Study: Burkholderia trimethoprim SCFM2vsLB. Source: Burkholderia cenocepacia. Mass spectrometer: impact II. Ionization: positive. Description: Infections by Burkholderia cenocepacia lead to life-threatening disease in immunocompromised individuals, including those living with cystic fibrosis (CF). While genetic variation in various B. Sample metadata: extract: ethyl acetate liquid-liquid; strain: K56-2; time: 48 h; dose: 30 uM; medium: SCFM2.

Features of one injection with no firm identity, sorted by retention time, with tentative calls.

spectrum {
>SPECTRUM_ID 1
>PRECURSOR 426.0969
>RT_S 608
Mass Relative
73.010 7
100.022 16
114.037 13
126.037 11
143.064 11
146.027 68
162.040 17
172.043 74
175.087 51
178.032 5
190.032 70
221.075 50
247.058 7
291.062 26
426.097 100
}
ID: Ion C18H24N3O3S3+, likely [M+H]+ of C18H23N3O3S3; structure open.
Peak formulas, by exact mass: 73.010 = C3H5S+; 100.022 = C4H6NS+; 114.037 = C5H8NS+; 126.037 = C6H8NS+; 143.064 = C6H11N2S+; 146.027 = C5H8NO2S+; 162.040 = C6H12NS2+; 172.043 = C7H10NO2S+; 175.087 = C10H11N2O+; 178.032 = C9H8NOS+; 190.032 = C10H8NOS+; 221.075 = C11H13N2OS+; 426.097 = C18H24N3O3S3+ precursor
Structure candidates for C18H23N3O3S3 [M+H]+, most likely first: CN1C(C(=O)O)CSC1C1CSC(C2CSC(c3ccccc3O)=N2)N1C (in silico) 0.15; something else 0.85

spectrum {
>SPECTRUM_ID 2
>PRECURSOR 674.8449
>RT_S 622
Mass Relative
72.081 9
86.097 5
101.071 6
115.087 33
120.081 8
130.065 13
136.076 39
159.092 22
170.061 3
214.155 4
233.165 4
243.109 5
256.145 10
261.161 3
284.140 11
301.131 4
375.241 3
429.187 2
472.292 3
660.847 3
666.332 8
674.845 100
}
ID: By mass alone: 115.087 C5H11N2O+, 101.071 C4H9N2O+, 86.097 C5H12N+, 72.081 C4H10N+. No formula scored well. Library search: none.

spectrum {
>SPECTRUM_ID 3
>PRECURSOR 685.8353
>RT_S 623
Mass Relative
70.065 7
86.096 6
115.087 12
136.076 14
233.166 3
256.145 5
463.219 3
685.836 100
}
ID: By mass alone: 115.087 C5H11N2O+, 86.096 C5H12N+, 70.065 C4H8N+. No formula scored well. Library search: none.
